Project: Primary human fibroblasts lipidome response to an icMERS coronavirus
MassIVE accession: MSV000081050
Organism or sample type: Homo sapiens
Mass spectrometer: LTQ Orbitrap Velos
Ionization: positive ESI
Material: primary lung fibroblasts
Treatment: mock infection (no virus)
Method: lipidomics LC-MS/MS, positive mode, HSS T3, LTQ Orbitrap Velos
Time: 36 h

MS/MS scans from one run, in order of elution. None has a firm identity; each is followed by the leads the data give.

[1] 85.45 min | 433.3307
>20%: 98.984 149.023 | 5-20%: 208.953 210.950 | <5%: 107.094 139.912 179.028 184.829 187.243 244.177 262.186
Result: Best ion formula, uncertain: C27H45O4+. Much of the strong signal is not assigned to this ion.

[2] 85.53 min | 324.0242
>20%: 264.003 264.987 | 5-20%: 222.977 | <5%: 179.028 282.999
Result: Ranked ion formulas (unconfirmed): C8H16KNO8P+ (score 0.46, explains 95%). Neutral losses: C2H4O2 to 264.003.

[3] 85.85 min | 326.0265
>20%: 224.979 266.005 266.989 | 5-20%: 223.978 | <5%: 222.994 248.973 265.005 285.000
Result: Ranked ion formulas (unconfirmed): C14H7F3NO5+ (score 0.30, explains 87%). Neutral losses: C2H4O2 to 266.005.

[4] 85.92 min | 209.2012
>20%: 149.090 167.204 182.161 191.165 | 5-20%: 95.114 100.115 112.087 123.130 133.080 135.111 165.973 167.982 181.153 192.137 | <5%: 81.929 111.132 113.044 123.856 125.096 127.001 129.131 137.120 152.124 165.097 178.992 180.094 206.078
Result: Ion formula C13H25N2+; adduct and structure open. This scan alone may not settle the call. Much of the strong signal is not assigned to this ion.

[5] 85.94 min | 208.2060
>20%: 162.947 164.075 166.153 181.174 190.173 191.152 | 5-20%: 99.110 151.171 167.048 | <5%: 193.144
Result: Best ion formula, uncertain: C14H26N+. Much of the strong signal is not assigned to this ion.

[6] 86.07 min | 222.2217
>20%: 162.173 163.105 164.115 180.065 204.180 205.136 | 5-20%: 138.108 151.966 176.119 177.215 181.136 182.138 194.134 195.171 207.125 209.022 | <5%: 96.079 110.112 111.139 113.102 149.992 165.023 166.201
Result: Best ion formula, uncertain: C15H28N+. This ion alone may not settle the call. Much of the strong signal is not assigned to this ion.

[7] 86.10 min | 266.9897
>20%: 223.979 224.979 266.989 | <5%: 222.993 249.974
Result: Reads as inorganic or metal-containing ion. (p = 0.80)

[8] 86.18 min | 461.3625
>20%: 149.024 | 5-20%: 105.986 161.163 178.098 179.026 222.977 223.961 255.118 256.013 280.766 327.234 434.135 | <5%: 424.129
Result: C29H49O4+; most likely C29H48O4 as [M+H]+. No structure assigned. Likely class: Benzene and substituted derivatives. This scan alone may not settle the call. (p = 0.80).
Peak formulas, by exact mass: 149.024 C8H5O3+
Candidates for C29H48O4 [M+H]+, with the chance of each: 1-O-decyl 2-O-undecyl benzene-1,2-dicarboxylate, CCCCCCCCCCCOC(=O)c1ccccc1C(=O)OCCCCCCCCCC (12%) | 2-henicosoxycarbonylbenzoic acid, CCCCCCCCCCCCCCCCCCCCCOC(=O)c1ccccc1C(=O)O (4%) | 1-O-octyl 2-O-tridecyl benzene-1,2-dicarboxylate, CCCCCCCCCCCCCOC(=O)c1ccccc1C(=O)OCCCCCCCC (3%) | not listed (81%)

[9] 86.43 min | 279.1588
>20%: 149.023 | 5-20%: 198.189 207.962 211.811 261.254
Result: C16H23O4+; most likely C16H22O4 as [M+H]+. No structure assigned. Likely class: Benzene and substituted derivatives. (p = 0.79).
Peak formulas, by exact mass: 149.023 C8H5O3+
Candidates for C16H22O4 [M+H]+, with the chance of each: Diisobutyl phthalate, CC(C)COC(=O)c1ccccc1C(=O)OCC(C)C (30%) | Octyl hydrogen phthalate, CCCCCCCCOC(=O)c1ccccc1C(=O)O (7%) | Dibutyl phthalate, CCCCOC(=O)c1ccccc1C(=O)OCCCC (6%) | not listed (57%)

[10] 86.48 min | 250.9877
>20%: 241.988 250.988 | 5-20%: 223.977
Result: Reads as inorganic or metal-containing ion. This scan alone may not settle the call. (p = 0.78)

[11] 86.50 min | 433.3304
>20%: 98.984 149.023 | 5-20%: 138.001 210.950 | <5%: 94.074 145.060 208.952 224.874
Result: Best ion formula, uncertain: C27H45O4+. Much of the strong signal is not assigned to this ion.

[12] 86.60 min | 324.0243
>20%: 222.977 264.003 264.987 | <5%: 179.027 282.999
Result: Ranked ion formulas (unconfirmed): C11H12NNaO7P+ (score 0.37, explains 95%). Neutral losses: C2H4O2 to 264.003.

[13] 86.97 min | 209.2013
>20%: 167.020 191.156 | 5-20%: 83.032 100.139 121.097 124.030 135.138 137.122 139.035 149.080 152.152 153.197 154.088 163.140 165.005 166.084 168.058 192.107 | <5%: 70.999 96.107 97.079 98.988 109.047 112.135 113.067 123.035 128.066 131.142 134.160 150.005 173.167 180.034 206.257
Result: Ion formula C13H25N2+; adduct and structure open. This scan alone may not settle the call. Much of the strong signal is not assigned to this ion.

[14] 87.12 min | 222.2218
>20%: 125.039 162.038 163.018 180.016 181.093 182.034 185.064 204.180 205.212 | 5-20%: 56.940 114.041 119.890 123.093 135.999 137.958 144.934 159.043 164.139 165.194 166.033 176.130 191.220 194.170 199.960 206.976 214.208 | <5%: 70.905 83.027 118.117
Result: Best ion formula, uncertain: C15H28N+. This ion alone may not settle the call. Much of the strong signal is not assigned to this ion.

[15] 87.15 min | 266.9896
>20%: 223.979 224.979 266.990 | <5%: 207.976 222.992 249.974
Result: Reads as inorganic or metal-containing ion. (p = 0.80)

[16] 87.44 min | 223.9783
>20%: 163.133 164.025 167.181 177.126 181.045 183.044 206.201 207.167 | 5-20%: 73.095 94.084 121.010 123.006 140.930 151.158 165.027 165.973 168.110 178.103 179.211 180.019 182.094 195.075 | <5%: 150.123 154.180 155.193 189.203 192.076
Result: Reads as inorganic or metal-containing ion. This scan alone may not settle the call. (p = 0.78)
